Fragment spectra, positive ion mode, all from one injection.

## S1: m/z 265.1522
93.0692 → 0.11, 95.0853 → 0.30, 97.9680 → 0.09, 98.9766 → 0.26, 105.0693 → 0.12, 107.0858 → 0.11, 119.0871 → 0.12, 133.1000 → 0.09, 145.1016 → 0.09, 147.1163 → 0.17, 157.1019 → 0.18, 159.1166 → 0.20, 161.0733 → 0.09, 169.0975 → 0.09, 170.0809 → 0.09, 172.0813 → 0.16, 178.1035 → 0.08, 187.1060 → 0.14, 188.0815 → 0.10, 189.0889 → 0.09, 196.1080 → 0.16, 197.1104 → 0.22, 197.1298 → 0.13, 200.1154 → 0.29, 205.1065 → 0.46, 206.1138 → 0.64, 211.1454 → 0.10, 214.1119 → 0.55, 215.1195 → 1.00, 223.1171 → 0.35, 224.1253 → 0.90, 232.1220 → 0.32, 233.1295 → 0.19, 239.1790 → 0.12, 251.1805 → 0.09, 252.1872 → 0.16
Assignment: Neutral losses: C6H6 to 187.1060. By mass alone: 147.1163 C11H15+, 107.0858 C8H11+, 105.0693 C8H9+, 95.0853 C7H11+, 93.0692 C7H9+. RT = 5.5 min

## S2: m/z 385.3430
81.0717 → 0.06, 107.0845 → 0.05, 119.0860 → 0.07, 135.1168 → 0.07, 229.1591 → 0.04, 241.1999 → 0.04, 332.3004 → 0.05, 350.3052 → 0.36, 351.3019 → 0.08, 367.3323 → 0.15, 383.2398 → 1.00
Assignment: Best ion formula, uncertain: C22H45N2O3+. Much of the strong signal is not assigned to this ion. RT = 5.6 min

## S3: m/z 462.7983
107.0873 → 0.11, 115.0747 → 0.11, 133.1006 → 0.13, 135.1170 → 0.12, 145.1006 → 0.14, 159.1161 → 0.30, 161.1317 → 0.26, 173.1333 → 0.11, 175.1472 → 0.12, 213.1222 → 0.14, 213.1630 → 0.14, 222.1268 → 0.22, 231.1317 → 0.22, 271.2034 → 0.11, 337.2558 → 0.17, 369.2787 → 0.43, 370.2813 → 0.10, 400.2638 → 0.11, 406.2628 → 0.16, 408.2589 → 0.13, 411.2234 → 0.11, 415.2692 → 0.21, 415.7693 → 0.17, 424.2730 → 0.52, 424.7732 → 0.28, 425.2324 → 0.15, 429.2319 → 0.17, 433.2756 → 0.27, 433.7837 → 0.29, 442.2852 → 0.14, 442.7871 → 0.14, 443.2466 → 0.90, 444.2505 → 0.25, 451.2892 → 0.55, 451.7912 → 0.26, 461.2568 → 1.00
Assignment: By mass alone: 161.1317 C12H17+, 159.1161 C12H15+, 145.1006 C11H13+, 135.1170 C10H15+, 133.1006 C10H13+. RT = 5.9 min

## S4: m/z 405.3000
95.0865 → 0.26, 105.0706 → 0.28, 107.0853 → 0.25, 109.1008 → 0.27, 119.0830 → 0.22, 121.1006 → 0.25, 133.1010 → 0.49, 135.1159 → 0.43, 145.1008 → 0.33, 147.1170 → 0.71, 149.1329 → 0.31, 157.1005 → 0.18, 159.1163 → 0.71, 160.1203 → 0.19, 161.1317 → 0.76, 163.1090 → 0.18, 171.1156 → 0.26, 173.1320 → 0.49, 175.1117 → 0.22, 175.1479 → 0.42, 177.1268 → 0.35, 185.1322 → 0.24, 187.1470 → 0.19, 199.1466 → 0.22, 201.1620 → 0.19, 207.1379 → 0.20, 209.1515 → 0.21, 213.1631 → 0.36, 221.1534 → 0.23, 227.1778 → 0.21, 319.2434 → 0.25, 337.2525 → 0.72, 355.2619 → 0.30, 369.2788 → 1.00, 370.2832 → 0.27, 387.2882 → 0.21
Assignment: Likely COC(=O)CCC(C)C1CCC2C3CC(=O)C4CC(O)CCC4(C)C3CCC12C or a close isomer (C25H40O4, [M+H]+). Likely class: Steroids and steroid derivatives. Confidence 0.84. RT = 6.0 min.
Ranked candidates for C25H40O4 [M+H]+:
- COC(=O)CCC(C)C1CCC2C3C(=O)CC4CC(O)CCC4(C)C3CCC12C 24%
- COC(=O)CCC(C)C1CCC2C3CC(=O)C4CC(O)CCC4(C)C3CCC12C 8%
- something else 68%
Assigned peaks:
- m/z 387.2882 C25H39O3+ (H2O lost)
- m/z 369.2788 C25H37O2+ (2 H2O lost)
- m/z 355.2619 C24H35O2+ (CH6O2 lost)
- m/z 337.2525 C24H33O+ (CH8O3 lost)
- m/z 319.2434 C24H31+ (CH10O4 lost)
- m/z 221.1534 C14H21O2+ (C11H20O2 lost)
- m/z 213.1631 C16H21+ (C9H20O4 lost)
- m/z 207.1379 C13H19O2+ (C12H22O2 lost)
- m/z 187.1470 C14H19+
- m/z 185.1322 C14H17+
- m/z 177.1268 C12H17O+
- m/z 175.1479 C13H19+
- m/z 175.1117 C12H15O+
- m/z 173.1320 C13H17+
- m/z 161.1317 C12H17+
- m/z 159.1163 C12H15+
- m/z 157.1005 C12H13+
- m/z 149.1329 C11H17+
- m/z 147.1170 C11H15+
- m/z 145.1008 C11H13+
- m/z 135.1159 C10H15+
- m/z 133.1010 C10H13+
- m/z 121.1006 C9H13+
- m/z 109.1008 C8H13+
- m/z 107.0853 C8H11+
- m/z 105.0706 C8H9+

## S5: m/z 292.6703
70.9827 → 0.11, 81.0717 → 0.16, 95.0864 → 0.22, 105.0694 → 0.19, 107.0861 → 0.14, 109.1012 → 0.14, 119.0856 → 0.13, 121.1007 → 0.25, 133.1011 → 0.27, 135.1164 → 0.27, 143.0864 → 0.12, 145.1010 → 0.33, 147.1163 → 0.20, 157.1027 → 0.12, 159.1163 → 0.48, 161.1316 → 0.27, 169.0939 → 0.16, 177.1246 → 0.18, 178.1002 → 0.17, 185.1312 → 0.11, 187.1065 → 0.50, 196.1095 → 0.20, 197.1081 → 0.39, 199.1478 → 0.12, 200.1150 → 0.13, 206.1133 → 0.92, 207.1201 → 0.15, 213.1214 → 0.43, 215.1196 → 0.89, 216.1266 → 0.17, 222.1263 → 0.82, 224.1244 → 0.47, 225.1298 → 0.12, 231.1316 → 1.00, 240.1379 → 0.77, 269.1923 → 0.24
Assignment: No confident match or formula. RT = 6.0 min

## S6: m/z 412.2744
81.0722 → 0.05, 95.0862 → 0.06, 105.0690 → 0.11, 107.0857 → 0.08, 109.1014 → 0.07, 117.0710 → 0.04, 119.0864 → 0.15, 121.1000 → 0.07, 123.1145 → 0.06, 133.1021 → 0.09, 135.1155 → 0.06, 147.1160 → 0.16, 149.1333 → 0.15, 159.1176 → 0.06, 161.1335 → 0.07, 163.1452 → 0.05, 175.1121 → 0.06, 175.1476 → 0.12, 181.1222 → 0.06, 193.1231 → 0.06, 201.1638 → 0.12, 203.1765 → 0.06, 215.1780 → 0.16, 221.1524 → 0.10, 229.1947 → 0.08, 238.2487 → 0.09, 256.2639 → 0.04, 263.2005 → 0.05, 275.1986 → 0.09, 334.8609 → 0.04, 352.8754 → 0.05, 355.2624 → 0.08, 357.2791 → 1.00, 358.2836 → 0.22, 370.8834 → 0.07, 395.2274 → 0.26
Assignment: By mass alone: 147.1160 C11H15+, 109.1014 C8H13+, 107.0857 C8H11+, 105.0690 C8H9+, 95.0862 C7H11+. RT = 6.3 min

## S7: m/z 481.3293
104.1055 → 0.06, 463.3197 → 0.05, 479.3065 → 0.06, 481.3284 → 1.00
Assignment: Best ion formula, uncertain: C29H46NaO4+. Another ion of the same compound would help confirm this. RT = 6.5 min

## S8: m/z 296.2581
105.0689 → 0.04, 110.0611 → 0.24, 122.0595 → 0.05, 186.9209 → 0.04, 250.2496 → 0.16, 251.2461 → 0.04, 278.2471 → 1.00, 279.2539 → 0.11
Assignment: Likely formula C18H33NO2 ([M+H]+, ion C18H34NO2+). Confidence 0.83. RT = 7.2 min.
Assigned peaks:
- m/z 278.2471 C18H32NO+ (H2O lost)
- m/z 122.0595 C7H8NO+ (C11H26O lost)
- m/z 105.0689 C8H9+ (C10H25NO2 lost)

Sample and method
Species: Mus musculus
Instrument: maXis
Preparation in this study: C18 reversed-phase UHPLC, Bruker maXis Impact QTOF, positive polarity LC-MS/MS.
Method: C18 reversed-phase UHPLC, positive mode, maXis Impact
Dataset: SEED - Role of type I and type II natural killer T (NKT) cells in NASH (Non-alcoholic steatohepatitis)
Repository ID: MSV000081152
